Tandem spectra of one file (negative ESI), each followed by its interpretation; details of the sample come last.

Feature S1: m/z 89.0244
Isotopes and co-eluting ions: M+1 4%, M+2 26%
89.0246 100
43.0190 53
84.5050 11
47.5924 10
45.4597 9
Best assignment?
Composition C3H5O3-; not identified further. This scan alone may not settle the call. Observed at 15.0 min. CE 77.
Peak formulas, by exact mass: 43.0190 = C2H3O- | 89.0246 = precursor

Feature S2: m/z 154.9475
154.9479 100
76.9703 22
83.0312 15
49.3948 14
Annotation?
Best ion formula, uncertain: C2H3O4S2-. This ion alone may not settle the call. The spectrum may be mixed. Observed at 15.0 min. CE 77.

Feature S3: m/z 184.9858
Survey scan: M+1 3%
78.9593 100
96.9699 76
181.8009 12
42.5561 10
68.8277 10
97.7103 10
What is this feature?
Likely formula C3H7O7P ([M-H]-, ion C3H6O7P-). Observed at 15.0 min. CE 77.
Chance of each structure for C3H7O7P [M-H]-: 3-phosphoglyceric acid, O=C(O)C(O)COP(=O)(O)O, p=48% | 2-phosphoglyceric acid, O=C(O)C(CO)OP(=O)(O)O, p=22% | (3-hydroperoxy-2-oxopropyl) dihydrogen phosphate, O=C(COO)COP(=O)(O)O, p=6% | something else, p=24%
Peak formulas, by exact mass: 78.9593 = O3P- | 96.9699 = H2O4P-

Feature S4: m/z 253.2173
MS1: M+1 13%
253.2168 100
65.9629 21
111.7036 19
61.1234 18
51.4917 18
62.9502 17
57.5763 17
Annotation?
Composition C16H29O2-; not identified further. This scan alone may not settle the call. Some main peaks are unassigned, so the spectrum may be mixed. Observed at 15.0 min. CE 77.

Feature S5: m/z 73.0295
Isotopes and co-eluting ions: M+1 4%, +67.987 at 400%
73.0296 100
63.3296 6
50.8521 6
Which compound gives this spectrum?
Composition C3H5O2-; not identified further. This scan alone may not settle the call. Observed at 15.0 min. CE 77.

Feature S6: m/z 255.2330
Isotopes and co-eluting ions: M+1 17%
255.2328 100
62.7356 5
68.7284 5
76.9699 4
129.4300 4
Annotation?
Composition C16H31O2-; not identified further. This scan alone may not settle the call. Observed at 15.0 min. CE 77.

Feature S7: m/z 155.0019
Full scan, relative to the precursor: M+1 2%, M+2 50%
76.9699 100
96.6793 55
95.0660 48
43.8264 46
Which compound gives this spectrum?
Composition C3H7O5S-; not identified further. This scan alone may not settle the call. Observed at 15.0 min. CE 77.

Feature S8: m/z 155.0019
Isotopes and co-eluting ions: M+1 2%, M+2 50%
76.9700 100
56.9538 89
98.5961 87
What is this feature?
Best ion formula, uncertain: C3H7O5S-. This scan alone may not settle the call. Observed at 15.0 min. CE 77.

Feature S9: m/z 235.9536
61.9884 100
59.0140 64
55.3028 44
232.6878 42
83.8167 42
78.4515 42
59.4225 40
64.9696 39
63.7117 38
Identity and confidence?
Likely inorganic or metal-containing ion. This scan alone may not settle the call. Observed at 15.0 min. CE 77.

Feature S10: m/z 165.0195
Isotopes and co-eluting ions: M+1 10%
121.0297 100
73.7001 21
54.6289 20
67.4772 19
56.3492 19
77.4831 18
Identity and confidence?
Likely formula C8H6O4 ([M-H]-, ion C8H5O4-). This scan alone may not settle the call. Observed at 15.0 min. CE 77.
Peak formulas, by exact mass: 121.0297 = C7H5O2-

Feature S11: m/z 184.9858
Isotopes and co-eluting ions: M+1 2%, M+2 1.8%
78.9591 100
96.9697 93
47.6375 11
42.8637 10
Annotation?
Tentatively 3-phosphoglyceric acid, O=C(O)C(O)COP(=O)(O)O (C3H7O7P, [M-H]-). Observed at 15.0 min. CE 77.
Chance of each structure for C3H7O7P [M-H]-: 3-phosphoglyceric acid, O=C(O)C(O)COP(=O)(O)O, p=59% | 2-phosphoglyceric acid, O=C(O)C(CO)OP(=O)(O)O, p=22% | phosphono 2,3-dihydroxypropanoate, O=C(OP(=O)(O)O)C(O)CO, p=3% | something else, p=16%
Peak formulas, by exact mass: 78.9591 = O3P- | 96.9697 = H2O4P-

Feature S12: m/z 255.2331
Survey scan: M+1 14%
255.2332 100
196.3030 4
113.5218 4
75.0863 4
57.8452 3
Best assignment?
Composition C16H31O2-; not identified further. This scan alone may not settle the call. Observed at 15.0 min. CE 77.

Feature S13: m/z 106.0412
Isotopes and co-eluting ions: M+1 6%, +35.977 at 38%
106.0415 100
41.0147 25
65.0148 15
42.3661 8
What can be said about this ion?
Likely formula C5H5N3 ([M-H]-, ion C5H4N3-). Observed at 15.0 min. CE 77.
Chance of each structure for C5H5N3 [M-H]-: 5-ethynyl-1H-imidazol-2-amine, C#Cc1cnc(N)[nH]1, p=10% | CC(CC#N)=NC#N (in silico), p=4% | something else, p=86%
Peak formulas, by exact mass: 65.0148 = C3HN2- | 106.0415 = precursor

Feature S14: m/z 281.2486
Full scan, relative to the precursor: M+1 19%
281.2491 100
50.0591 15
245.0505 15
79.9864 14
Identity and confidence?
Composition C18H33O2-; not identified further. Observed at 15.0 min. CE 77.

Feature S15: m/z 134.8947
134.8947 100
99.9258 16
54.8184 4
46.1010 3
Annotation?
Likely inorganic or metal-containing ion. This scan alone may not settle the call. Observed at 15.0 min. CE 77.

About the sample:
Organism: Escherichia coli
MS platform: Thermo Orbitrap Exploris 240
Time: 2 h
Material: bacterial cell pellet
Strain: clinical isolate
Treatment: untreated growth control
Sample: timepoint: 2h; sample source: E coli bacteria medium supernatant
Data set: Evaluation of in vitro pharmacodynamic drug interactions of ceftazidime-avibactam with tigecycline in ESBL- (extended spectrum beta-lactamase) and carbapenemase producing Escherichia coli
